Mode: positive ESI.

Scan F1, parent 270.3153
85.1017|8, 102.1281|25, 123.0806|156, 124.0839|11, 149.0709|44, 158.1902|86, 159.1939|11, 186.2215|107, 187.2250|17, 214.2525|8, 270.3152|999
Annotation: Ion formula C18H40N+; adduct and structure open. Likely class: Organonitrogen compounds. (p = 0.96). RT 5.3 min.
Peak assignments: 270.3152 C18H40N+ (precursor); 214.2525 C14H32N+ loss of C4H8; 186.2215 C12H28N+ loss of C6H12; 158.1902 C10H24N+; 102.1281 C6H16N+; 85.1017 C6H13+

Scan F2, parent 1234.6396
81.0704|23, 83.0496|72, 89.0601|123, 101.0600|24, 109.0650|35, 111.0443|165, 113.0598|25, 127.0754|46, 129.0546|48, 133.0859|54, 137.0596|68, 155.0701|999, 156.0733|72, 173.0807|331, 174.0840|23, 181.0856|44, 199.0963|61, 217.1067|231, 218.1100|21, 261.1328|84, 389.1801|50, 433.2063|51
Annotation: Ion formula probably C56H100NO28+. Another ion of the same compound would help confirm this. (p = 0.74). RT 5.5 min.
Peak assignments: 433.2063 C20H33O10+; 389.1801 C18H29O9+; 261.1328 C12H21O6+; 217.1067 C10H17O5+; 199.0963 C10H15O4+; 181.0856 C10H13O3+; 137.0596 C8H9O2+; 129.0546 C6H9O3+; 127.0754 C7H11O2+; 111.0443 C6H7O2+; 89.0601 C4H9O2+; 83.0496 C5H7O+

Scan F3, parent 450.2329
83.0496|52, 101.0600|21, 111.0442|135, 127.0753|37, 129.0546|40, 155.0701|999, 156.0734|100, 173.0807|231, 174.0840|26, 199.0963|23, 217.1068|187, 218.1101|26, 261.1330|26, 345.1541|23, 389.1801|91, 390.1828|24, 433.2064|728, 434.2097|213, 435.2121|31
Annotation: [M+NH4]+ of C20H32O10, probably 1,4,7,14,17,20-hexaoxacyclohexacosane-8,13,21,26-tetrone, O=C1CCCCC(=O)OCCOCCOC(=O)CCCCC(=O)OCCOCCO1. Likely class: Carboxylic acids and derivatives. (p = 0.74). RT 5.3 min.
Chance of each structure for C20H32O10 [M+NH4]+: 1,4,7,14,17,20-hexaoxacyclohexacosane-8,13,21,26-tetrone, O=C1CCCCC(=O)OCCOCCOC(=O)CCCCC(=O)OCCOCCO1 (74%); something else (26%)
Peak assignments: 433.2064 C20H33O10+ loss of NH3; 389.1801 C18H29O9+ loss of C2H7NO; 217.1068 C10H17O5+; 111.0442 C6H7O2+; 83.0496 C5H7O+

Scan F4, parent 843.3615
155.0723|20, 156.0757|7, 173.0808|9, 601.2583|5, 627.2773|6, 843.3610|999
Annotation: Ion formula C38H60NaO19+; adduct and structure open. Another ion of the same compound would help confirm this. RT 5.5 min.

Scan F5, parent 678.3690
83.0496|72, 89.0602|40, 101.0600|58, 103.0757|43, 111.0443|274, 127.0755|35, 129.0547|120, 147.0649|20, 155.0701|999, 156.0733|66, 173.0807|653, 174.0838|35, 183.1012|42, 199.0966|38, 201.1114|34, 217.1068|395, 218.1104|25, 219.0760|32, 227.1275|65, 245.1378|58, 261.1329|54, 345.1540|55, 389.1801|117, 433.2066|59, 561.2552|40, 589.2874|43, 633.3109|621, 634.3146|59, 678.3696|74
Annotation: Neutral losses: C2H7N to 633.3109. Formula candidates: C32H56NO14+ 0.39. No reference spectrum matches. RT 5.3 min.

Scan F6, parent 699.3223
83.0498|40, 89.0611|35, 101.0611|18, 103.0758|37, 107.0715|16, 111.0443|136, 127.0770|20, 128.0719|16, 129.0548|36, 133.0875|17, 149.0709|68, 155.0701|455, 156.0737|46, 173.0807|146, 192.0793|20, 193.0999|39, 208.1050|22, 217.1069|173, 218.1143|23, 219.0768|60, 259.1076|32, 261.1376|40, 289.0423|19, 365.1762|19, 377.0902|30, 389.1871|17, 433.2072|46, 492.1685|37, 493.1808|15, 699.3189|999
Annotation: Fragments with one fitting formula: 89.0611 C4H9O2+, 83.0498 C5H7O+. No confident formula. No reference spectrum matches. RT 5.4 min.

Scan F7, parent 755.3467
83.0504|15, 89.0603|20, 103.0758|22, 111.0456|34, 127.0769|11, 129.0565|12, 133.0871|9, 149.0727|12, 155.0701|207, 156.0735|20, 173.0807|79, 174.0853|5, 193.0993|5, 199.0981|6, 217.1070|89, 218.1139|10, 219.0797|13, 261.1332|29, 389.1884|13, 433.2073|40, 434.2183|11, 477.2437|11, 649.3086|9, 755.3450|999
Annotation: Fragments with one fitting formula: 89.0603 C4H9O2+, 83.0504 C5H7O+. No confident formula. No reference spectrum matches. RT 5.3 min.

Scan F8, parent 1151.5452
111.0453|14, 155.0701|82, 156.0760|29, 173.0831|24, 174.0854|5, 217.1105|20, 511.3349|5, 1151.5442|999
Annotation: Ion formula probably C52H88NaO26+. Another ion of the same compound would help confirm this. (p = 0.77). RT 5.5 min.
Peak assignments: 1151.5442 C52H88NaO26+ (precursor); 111.0453 C6H7O2+

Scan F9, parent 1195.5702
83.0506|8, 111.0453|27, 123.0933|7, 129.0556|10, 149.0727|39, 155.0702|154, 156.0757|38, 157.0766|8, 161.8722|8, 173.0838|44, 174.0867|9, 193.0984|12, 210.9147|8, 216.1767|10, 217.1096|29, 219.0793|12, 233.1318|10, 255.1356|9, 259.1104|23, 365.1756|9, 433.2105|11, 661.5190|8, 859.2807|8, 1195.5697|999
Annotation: Fragments with one fitting formula: 129.0556 C6H9O3+, 111.0453 C6H7O2+. No confident formula. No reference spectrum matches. RT 5.5 min.

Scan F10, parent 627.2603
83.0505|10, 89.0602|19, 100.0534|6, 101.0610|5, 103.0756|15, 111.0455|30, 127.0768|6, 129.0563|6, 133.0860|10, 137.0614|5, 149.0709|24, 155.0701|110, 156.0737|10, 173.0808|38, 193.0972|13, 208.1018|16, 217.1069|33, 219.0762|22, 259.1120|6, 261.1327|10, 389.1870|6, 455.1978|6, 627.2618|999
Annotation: Ion formula probably C28H44NaO14+. Another ion of the same compound would help confirm this. (p = 0.73). RT 5.3 min.
Peak assignments: 627.2618 C28H44NaO14+ (precursor); 259.1120 C19H15O+; 217.1069 C10H17O5+; 127.0768 C7H11O2+; 103.0756 C5H11O2+; 101.0610 C5H9O2+; 89.0602 C4H9O2+; 83.0505 C5H7O+

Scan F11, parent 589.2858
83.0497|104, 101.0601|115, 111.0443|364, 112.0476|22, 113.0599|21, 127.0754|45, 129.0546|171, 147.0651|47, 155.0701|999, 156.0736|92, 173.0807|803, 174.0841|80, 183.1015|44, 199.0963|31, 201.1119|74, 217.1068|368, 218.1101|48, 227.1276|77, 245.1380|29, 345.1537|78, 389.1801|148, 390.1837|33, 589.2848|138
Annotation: Ion formula probably C28H45O13+. (p = 0.85). RT 5.3 min.
Peak assignments: 589.2848 C28H45O13+ (precursor); 389.1801 C18H29O9+; 345.1537 C16H25O8+; 227.1276 C12H19O4+; 217.1068 C10H17O5+; 201.1119 C10H17O4+; 183.1015 C10H15O3+; 147.0651 C6H11O4+; 129.0546 C6H9O3+; 127.0754 C7H11O2+; 111.0443 C6H7O2+; 101.0601 C5H9O2+; 83.0497 C5H7O+

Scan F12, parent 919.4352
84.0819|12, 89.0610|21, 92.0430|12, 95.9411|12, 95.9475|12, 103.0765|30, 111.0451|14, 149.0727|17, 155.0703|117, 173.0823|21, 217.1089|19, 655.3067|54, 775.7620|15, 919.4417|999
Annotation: Fragments with one fitting formula: 111.0451 C6H7O2+, 103.0765 C5H11O2+, 89.0610 C4H9O2+, 84.0819 C5H10N+. No confident formula. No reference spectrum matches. RT 5.3 min.

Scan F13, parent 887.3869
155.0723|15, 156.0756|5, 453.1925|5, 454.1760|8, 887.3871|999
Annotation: Ion formula probably C40H64NaO20+. This scan alone may not settle the call. (p = 0.70). RT 5.4 min.

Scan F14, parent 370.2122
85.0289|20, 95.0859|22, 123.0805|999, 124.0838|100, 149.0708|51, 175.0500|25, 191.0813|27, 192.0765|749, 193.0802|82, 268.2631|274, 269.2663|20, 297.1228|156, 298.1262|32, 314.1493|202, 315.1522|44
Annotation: Ion C21H28N3O3+, likely [M+H]+ of C21H27N3O3; structure open. (p = 0.87). RT 5.4 min.
Peak assignments: 314.1493 C17H20N3O3+ loss of C4H8; 297.1228 C17H17N2O3+ loss of C4H11N; 192.0765 C9H10N3O2+; 149.0708 C8H9N2O+; 123.0805 C8H11O+

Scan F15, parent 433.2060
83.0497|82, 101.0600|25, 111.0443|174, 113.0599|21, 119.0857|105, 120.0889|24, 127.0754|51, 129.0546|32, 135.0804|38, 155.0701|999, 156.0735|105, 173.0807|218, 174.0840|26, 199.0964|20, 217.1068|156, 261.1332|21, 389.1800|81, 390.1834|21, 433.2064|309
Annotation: Tentatively 1,4,7,14,17,20-hexaoxacyclohexacosane-8,13,21,26-tetrone, O=C1CCCCC(=O)OCCOCCOC(=O)CCCCC(=O)OCCOCCO1 (C20H32O10, [M+H]+). Likely class: Carboxylic acids and derivatives. (p = 0.67). RT 5.4 min.
Chance of each structure for C20H32O10 [M+H]+: 1,4,7,14,17,20-hexaoxacyclohexacosane-8,13,21,26-tetrone, O=C1CCCCC(=O)OCCOCCOC(=O)CCCCC(=O)OCCOCCO1 (67%); something else (33%)
Peak assignments: 433.2064 C20H33O10+ (precursor); 389.1800 C18H29O9+ loss of C2H4O; 217.1068 C10H17O5+; 127.0754 C7H11O2+; 119.0857 C9H11+; 111.0443 C6H7O2+; 83.0497 C5H7O+

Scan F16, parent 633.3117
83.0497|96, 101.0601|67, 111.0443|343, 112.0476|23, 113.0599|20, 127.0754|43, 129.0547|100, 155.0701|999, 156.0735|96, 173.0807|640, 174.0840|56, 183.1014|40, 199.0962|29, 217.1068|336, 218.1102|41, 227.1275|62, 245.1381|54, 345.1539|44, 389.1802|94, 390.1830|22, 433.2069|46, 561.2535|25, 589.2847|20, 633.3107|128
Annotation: Ion formula probably C30H49O14+. (p = 0.69). RT 5.3 min.
Peak assignments: 633.3107 C30H49O14+ (precursor); 433.2069 C20H33O10+; 389.1802 C18H29O9+; 345.1539 C16H25O8+; 245.1381 C12H21O5+; 227.1275 C12H19O4+; 217.1068 C10H17O5+; 129.0547 C6H9O3+; 127.0754 C7H11O2+; 111.0443 C6H7O2+; 101.0601 C5H9O2+; 83.0497 C5H7O+

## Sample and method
Organism: Homo sapiens
MS platform: Q Exactive
Preparation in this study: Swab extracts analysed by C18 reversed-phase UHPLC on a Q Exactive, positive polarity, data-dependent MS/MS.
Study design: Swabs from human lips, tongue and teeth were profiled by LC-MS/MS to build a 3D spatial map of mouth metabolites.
Material: mouth swab
Method: C18 RP-UHPLC, Q Exactive, positive mode
Data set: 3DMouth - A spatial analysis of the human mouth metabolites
